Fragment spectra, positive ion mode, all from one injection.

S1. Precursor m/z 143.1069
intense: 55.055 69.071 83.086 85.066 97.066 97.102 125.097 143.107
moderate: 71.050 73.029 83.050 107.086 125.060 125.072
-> Ion C8H15O2+, likely [M+H]+ of C8H14O2; structure open. (p = 0.83). RT 1004 s.
Fragment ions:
- 55.055: C4H7+ (C4H8O2 lost)
- 69.071: C5H9+ (C3H6O2 lost)
- 71.050: C4H7O+ (C4H8O lost)
- 73.029: C3H5O2+ (C5H10 lost)
- 83.050: C5H7O+ (C3H8O lost)
- 83.086: C6H11+ (C2H4O2 lost)
- 85.066: C5H9O+ (C3H6O lost)
- 97.066: C6H9O+ (C2H6O lost)
- 97.102: C7H13+ (CH2O2 lost)
- 107.086: C8H11+ (2 H2O lost)
- 125.097: C8H13O+ (H2O lost)
- 143.107: C8H15O2+ precursor

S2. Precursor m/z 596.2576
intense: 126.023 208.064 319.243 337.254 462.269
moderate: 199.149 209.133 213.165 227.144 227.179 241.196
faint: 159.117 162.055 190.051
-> Tentatively 3-Sulfocholyltaurine, CC(CCC(=O)NCCS(=O)(=O)O)C1CCC2C3C(O)CC4CC(OS(=O)(=O)O)CCC4(C)C3CC(O)C12C or a related isomer (C26H45NO10S2, [M+H]+). (p = 0.52). RT 1006 s.
Fragment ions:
- 126.023: C2H8NO3S+
- 159.117: C12H15+
- 162.055: C9H8NO2+
- 190.051: C10H8NO3+
- 199.149: C15H19+
- 209.133: C16H17+
- 213.165: C16H21+
- 227.144: C16H19O+
- 241.196: C18H25+
- 319.243: C24H31+
- 337.254: C24H33O+
Chance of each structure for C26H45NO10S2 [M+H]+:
- 3-Sulfocholyltaurine, CC(CCC(=O)NCCS(=O)(=O)O)C1CCC2C3C(O)CC4CC(OS(=O)(=O)O)CCC4(C)C3CC(O)C12C: 0.40
- CC(CCC(=O)NCCS(=O)(=O)O)C1CCC2C3C(OS(=O)(=O)O)CC4CC(O)CCC4(C)C3CC(O)C12C: 0.13
- CC(CCC(=O)NCCS(=O)(=O)O)C1CCC2C3C(OS(=O)(=O)O)C(O)C4CC(O)CCC4(C)C3CCC12C: 0.06
- none of these: 0.41

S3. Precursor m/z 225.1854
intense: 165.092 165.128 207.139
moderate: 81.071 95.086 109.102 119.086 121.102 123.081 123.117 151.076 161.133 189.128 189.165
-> Ion formula C14H25O2+; adduct and structure open. (p = 1.00). RT 1007 s.
Fragment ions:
- 81.071: C6H9+
- 95.086: C7H11+
- 109.102: C8H13+
- 119.086: C9H11+
- 121.102: C9H13+
- 123.081: C8H11O+
- 123.117: C9H15+
- 161.133: C12H17+ (C2H8O2 lost)
- 165.128: C11H17O+ (C3H8O lost)
- 189.165: C14H21+ (2 H2O lost)

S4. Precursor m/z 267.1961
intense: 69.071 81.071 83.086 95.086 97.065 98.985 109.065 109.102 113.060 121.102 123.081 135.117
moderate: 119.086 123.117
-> Ion formula C16H27O3+; adduct and structure open. (p = 0.99). RT 1008 s.
Fragment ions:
- 69.071: C5H9+
- 81.071: C6H9+
- 83.086: C6H11+
- 95.086: C7H11+
- 97.065: C6H9O+
- 109.065: C7H9O+
- 109.102: C8H13+
- 113.060: C6H9O2+
- 119.086: C9H11+
- 121.102: C9H13+
- 123.081: C8H11O+
- 123.117: C9H15+
- 135.117: C10H15+

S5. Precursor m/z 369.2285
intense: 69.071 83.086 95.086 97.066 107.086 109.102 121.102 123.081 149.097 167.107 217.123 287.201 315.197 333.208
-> Ion formula probably C20H33O6+. (p = 0.59). RT 1010 s.
Fragment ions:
- 69.071: C5H9+
- 83.086: C6H11+
- 95.086: C7H11+
- 97.066: C6H9O+
- 107.086: C8H11+
- 109.102: C8H13+
- 121.102: C9H13+
- 123.081: C8H11O+
- 149.097: C10H13O+
- 167.107: C10H15O2+
- 287.201: C19H27O2+ (CH6O4 lost)
- 315.197: C20H27O3+ (3 H2O lost)
- 333.208: C20H29O4+ (2 H2O lost)

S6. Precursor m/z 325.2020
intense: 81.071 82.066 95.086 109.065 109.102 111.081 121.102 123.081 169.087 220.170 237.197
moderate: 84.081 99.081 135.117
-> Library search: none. No formula scored well. Fragments with one fitting formula: 135.117 C10H15+, 123.081 C8H11O+, 121.102 C9H13+, 111.081 C7H11O+, 109.102 C8H13+, 109.065 C7H9O+, 99.081 C6H11O+, 95.086 C7H11+, 84.081 C5H10N+, 82.066 C5H8N+, 81.071 C6H9+. Possible markers: 84.081 (lysine or pipecolate immonium). RT 1014 s.

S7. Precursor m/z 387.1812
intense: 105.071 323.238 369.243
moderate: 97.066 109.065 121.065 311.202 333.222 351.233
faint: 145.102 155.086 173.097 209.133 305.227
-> Tentatively Cc1ccc(C2OC3COC(c4ccc(C)cc4)OC3C(C(O)CO)O2)cc1 or a related isomer (C22H26O6, [M+H]+). Much of the strong signal is not assigned to this ion. RT 1015 s.

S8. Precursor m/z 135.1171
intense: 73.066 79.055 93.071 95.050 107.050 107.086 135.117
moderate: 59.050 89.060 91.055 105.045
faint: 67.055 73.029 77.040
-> Ion formula C10H15+; adduct and structure open. RT 1015 s.

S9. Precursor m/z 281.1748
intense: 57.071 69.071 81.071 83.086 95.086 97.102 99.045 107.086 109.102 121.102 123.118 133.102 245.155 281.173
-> Ion C14H26NaO4+, likely [M+Na]+ of C14H26O4; structure open. (p = 0.71). RT 1015 s.
Fragment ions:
- 57.071: C4H9+
- 69.071: C5H9+
- 81.071: C6H9+
- 83.086: C6H11+
- 95.086: C7H11+
- 97.102: C7H13+
- 99.045: C5H7O2+
- 107.086: C8H11+
- 109.102: C8H13+
- 121.102: C9H13+
- 123.118: C9H15+
- 133.102: C10H13+
- 281.173: C14H26NaO4+ precursor

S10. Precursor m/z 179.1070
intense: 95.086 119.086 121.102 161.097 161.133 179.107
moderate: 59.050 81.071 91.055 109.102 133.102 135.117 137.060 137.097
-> Ion formula C11H15O2+; adduct and structure open. (p = 1.00). RT 1015 s.
Fragment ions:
- 59.050: C3H7O+
- 81.071: C6H9+ (C5H6O2 lost)
- 91.055: C7H7+ (C4H8O2 lost)
- 95.086: C7H11+ (C4H4O2 lost)
- 109.102: C8H13+ (C3H2O2 lost)
- 119.086: C9H11+ (C2H4O2 lost)
- 121.102: C9H13+ (C2H2O2 lost)
- 133.102: C10H13+ (CH2O2 lost)
- 135.117: C10H15+ (CO2 lost)
- 137.060: C8H9O2+ (C3H6 lost)
- 137.097: C9H13O+ (C2H2O lost)
- 161.097: C11H13O+ (H2O lost)
- 179.107: C11H15O2+ precursor

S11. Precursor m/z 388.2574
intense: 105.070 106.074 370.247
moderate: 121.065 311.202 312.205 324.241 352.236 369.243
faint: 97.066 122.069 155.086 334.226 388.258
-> Ion formula probably C24H35O4+. What was isolated is the M+1 isotope of that ion. RT 1016 s.

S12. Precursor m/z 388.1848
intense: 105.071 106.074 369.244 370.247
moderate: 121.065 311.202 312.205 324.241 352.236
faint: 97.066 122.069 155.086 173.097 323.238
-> Ion formula probably C22H27O6+. What was isolated is the M+1 isotope of that ion. RT 1016 s.

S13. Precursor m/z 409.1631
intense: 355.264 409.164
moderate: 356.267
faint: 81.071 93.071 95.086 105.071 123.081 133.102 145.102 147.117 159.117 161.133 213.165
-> Ion formula probably C22H26NaO6+. (p = 0.54). RT 1019 s.
Fragment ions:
- 81.071: C6H9+
- 93.071: C7H9+
- 95.086: C7H11+
- 105.071: C8H9+
- 123.081: C8H11O+
- 133.102: C10H13+
- 145.102: C11H13+
- 147.117: C11H15+
- 159.117: C12H15+
- 161.133: C12H17+
- 213.165: C16H21+
- 409.164: C22H26NaO6+ precursor

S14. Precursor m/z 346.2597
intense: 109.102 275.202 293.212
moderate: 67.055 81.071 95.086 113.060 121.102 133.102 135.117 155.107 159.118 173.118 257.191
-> A weak lead: FA 18:2;O3, C18H32O5, [M+NH4]+. (p = 0.68). RT 1020 s.
Fragment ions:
- 67.055: C5H7+
- 81.071: C6H9+
- 95.086: C7H11+
- 109.102: C8H13+
- 113.060: C6H9O2+
- 121.102: C9H13+
- 133.102: C10H13+
- 135.117: C10H15+
- 155.107: C9H15O2+
- 159.118: C12H15+
- 173.118: C9H17O3+
- 257.191: C18H25O+ (H11NO4 lost)
- 275.202: C18H27O2+ (H9NO3 lost)
- 293.212: C18H29O3+ (2 H2O + NH3 lost)

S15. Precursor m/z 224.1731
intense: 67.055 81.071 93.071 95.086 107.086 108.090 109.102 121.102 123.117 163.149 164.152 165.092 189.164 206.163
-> Ion formula C14H23O2+; adduct and structure open. What was isolated is the M+1 isotope of that ion. (p = 0.98). RT 1021 s.

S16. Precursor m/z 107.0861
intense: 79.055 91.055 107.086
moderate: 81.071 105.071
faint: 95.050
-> Ion formula probably C8H11+. (p = 0.82). RT 1021 s.
Fragment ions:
- 79.055: C6H7+ (C2H4 lost)
- 81.071: C6H9+ (C2H2 lost)
- 91.055: C7H7+ (CH4 lost)
- 107.086: C8H11+ precursor

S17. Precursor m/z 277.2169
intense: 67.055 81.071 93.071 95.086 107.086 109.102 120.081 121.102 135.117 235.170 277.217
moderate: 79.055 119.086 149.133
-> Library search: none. No formula scored well. Losses from the precursor: C3H6 to 235.170. Fragments with one fitting formula: 149.133 C11H17+, 135.117 C10H15+, 121.102 C9H13+, 119.086 C9H11+, 109.102 C8H13+, 107.086 C8H11+, 95.086 C7H11+, 93.071 C7H9+, 81.071 C6H9+, 79.055 C6H7+, 67.055 C5H7+. RT 1022 s.

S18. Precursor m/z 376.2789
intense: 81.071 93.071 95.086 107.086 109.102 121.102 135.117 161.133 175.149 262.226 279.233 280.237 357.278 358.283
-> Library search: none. No formula scored well. Fragments with one fitting formula: 161.133 C12H17+, 135.117 C10H15+, 121.102 C9H13+, 109.102 C8H13+, 107.086 C8H11+, 95.086 C7H11+, 93.071 C7H9+, 81.071 C6H9+. RT 1024 s.

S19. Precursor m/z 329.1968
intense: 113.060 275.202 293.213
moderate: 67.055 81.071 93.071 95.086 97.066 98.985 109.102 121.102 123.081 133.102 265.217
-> Ion formula probably C17H29O6+. This ion alone may not settle the call. (p = 0.70). RT 1025 s.
Fragment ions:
- 67.055: C5H7+
- 81.071: C6H9+
- 93.071: C7H9+
- 95.086: C7H11+
- 97.066: C6H9O+
- 109.102: C8H13+
- 113.060: C6H9O2+
- 121.102: C9H13+
- 123.081: C8H11O+
- 133.102: C10H13+

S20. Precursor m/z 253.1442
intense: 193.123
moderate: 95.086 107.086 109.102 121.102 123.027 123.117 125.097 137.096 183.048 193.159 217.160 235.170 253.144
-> Ion C14H21O4+, likely [M+H]+ of C14H20O4; structure open. (p = 0.88). RT 1026 s.
Fragment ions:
- 95.086: C7H11+
- 107.086: C8H11+
- 109.102: C8H13+
- 121.102: C9H13+
- 123.117: C9H15+
- 125.097: C8H13O+
- 137.096: C9H13O+
- 193.123: C12H17O2+ (C2H4O2 lost)
- 253.144: C14H21O4+ precursor

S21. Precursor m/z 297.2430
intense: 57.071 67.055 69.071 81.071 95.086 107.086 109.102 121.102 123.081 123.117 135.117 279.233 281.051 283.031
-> A weak lead: FA 18:1;O2, C18H34O4, [M+H-H2O]+. (p = 0.52). RT 1028 s.
Fragment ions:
- 57.071: C4H9+
- 67.055: C5H7+
- 69.071: C5H9+
- 81.071: C6H9+
- 95.086: C7H11+
- 107.086: C8H11+
- 109.102: C8H13+
- 121.102: C9H13+
- 123.081: C8H11O+
- 123.117: C9H15+
- 135.117: C10H15+
- 279.233: C18H31O2+ (H2O lost)

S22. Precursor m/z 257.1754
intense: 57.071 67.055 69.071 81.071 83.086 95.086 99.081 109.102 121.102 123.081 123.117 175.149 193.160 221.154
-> Ion C14H25O4+, likely [M+H]+ of C14H24O4; structure open. (p = 0.80). RT 1030 s.
Fragment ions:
- 57.071: C4H9+
- 67.055: C5H7+
- 69.071: C5H9+
- 81.071: C6H9+
- 83.086: C6H11+
- 95.086: C7H11+
- 99.081: C6H11O+
- 109.102: C8H13+
- 121.102: C9H13+
- 123.081: C8H11O+
- 123.117: C9H15+
- 175.149: C13H19+ (CH6O4 lost)
- 193.160: C13H21O+ (CH2O2 + H2O lost)
- 221.154: C14H21O2+ (2 H2O lost)

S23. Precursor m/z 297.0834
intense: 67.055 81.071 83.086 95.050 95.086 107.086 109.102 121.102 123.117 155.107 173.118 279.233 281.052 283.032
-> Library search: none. No formula scored well. Fragments with one fitting formula: 95.086 C7H11+, 95.050 C6H7O+, 83.086 C6H11+, 81.071 C6H9+, 67.055 C5H7+. RT 1030 s.

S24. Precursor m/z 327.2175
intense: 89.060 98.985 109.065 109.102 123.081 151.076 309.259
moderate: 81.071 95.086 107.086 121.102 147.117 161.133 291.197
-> Ion C18H31O5+, likely [M+H]+ of C18H30O5; structure open. (p = 0.70). RT 1030 s.
Fragment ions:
- 81.071: C6H9+
- 95.086: C7H11+
- 107.086: C8H11+
- 109.065: C7H9O+
- 109.102: C8H13+
- 121.102: C9H13+
- 123.081: C8H11O+
- 147.117: C11H15+
- 151.076: C9H11O2+
- 161.133: C12H17+
- 291.197: C18H27O3+ (2 H2O lost)

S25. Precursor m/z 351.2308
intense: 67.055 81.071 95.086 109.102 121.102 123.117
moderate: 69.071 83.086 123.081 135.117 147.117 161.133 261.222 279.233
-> Ion formula probably C24H31O2+. May be an in-source fragment. (p = 0.83). RT 1034 s.
Fragment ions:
- 67.055: C5H7+
- 69.071: C5H9+
- 81.071: C6H9+
- 83.086: C6H11+
- 95.086: C7H11+
- 109.102: C8H13+
- 121.102: C9H13+
- 123.081: C8H11O+
- 123.117: C9H15+
- 135.117: C10H15+
- 147.117: C11H15+
- 161.133: C12H17+

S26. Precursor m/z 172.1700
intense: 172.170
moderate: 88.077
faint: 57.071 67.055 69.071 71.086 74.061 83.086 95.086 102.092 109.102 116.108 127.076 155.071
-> Likely Decanamide, CCCCCCCCCC(N)=O (C10H21NO, [M+H]+). (p = 0.71). RT 1037 s.
Fragment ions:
- 57.071: C4H9+ (piece *CCCC)
- 67.055: C5H7+
- 69.071: C5H9+
- 71.086: C5H11+ (piece *CCCCC)
- 74.061: C3H8NO+ (C7H14 lost)
- 83.086: C6H11+ (C4H11NO lost)
- 88.077: C4H10NO+ (piece *CCCC(N)=O)
- 95.086: C7H11+ (C3H11NO lost)
- 102.092: C5H12NO+ (piece *CCCCC(N)=O)
- 109.102: C8H13+ (C2H9NO lost)
- 116.108: C6H14NO+ (piece *CCCCCC(N)=O)
- 172.170: C10H22NO+ precursor
Chance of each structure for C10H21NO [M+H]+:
- Decanamide, CCCCCCCCCC(N)=O: 0.71
- none of these: 0.29

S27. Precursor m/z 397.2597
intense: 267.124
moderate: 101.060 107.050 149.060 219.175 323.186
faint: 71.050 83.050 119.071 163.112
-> Likely CC(C)(C)c1cc(CCC(=O)OCC(CO)(CO)CO)cc(C(C)(C)C)c1O (C22H36O6, [M+H]+). (p = 0.71). RT 1040 s.
Fragment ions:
- 71.050: C4H7O+
- 83.050: C5H7O+
- 101.060: C5H9O2+
- 107.050: C7H7O+ hydroxybenzyl
- 119.071: C5H11O3+ (piece *CC(CO)(CO)CO)
- 149.060: C9H9O2+
- 163.112: C11H15O+
- 219.175: C15H23O+ (piece *Cc1cc(C(C)(C)C)c(O)c(C(C)(C)C)c1)
- 267.124: C14H19O5+
- 323.186: C18H27O5+ (C4H10O lost)
Chance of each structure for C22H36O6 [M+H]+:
- CC(C)(C)c1cc(CCC(=O)OCC(CO)(CO)CO)cc(C(C)(C)C)c1O: 0.71
- CC(C)(C)c1cc(CCC(=O)C(O)C(CO)(CO)CO)cc(C(C)(C)C)c1O: 0.03
- none of these: 0.26

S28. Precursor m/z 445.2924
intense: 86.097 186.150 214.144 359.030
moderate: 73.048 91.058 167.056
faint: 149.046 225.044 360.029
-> Tentatively Subenniatin A, CC(C)C(O)C(=O)N(C)C(C(=O)OC(C(=O)N(C)C(C(=O)O)C(C)C)C(C)C)C(C)C (C22H40N2O7, [M+H]+). (p = 0.57). RT 1040 s.
Fragment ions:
- 86.097: C5H12N+
- 149.046: C5H9O5+
- 167.056: C5H11O6+
- 186.150: C10H20NO2+
- 214.144: C11H20NO3+
Chance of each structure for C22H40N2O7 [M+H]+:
- Subenniatin A, CC(C)C(O)C(=O)N(C)C(C(=O)OC(C(=O)N(C)C(C(=O)O)C(C)C)C(C)C)C(C)C: 0.57
- none of these: 0.43

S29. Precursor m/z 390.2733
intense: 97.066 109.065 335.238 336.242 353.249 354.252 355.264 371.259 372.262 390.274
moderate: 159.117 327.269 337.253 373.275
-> Ion formula C24H37O4+; adduct and structure open. What was isolated is the M+1 isotope of that ion. (p = 0.97). RT 1041 s.

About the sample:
Organism: Mus musculus
Acquired on: Q-Exactive
Study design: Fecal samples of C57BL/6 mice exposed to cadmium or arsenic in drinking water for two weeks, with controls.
Material: feces
Method: nanoLC Q-Exactive positive DDA
Medium: drinking water
Strain: C57BL/6
Time: 2 weeks exposure
Study: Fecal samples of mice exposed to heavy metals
